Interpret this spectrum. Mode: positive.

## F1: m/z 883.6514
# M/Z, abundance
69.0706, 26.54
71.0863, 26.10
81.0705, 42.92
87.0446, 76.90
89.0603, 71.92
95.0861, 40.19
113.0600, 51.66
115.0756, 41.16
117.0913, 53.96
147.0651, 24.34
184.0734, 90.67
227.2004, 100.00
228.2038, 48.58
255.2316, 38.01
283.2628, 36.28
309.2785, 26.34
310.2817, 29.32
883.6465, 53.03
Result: By mass alone: 89.0603 C4H9O2+, 87.0446 C4H7O2+, 81.0705 C6H9+, 71.0863 C5H11+, 69.0706 C5H9+. Often a marker: 89.0603 (polyethylene glycol unit); isomers are possible. Retention 3088 s.

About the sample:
Sample origin: Theonella swinhoei
Mass spectrometer: Q Exactive
Strain: yellow chemotype
Data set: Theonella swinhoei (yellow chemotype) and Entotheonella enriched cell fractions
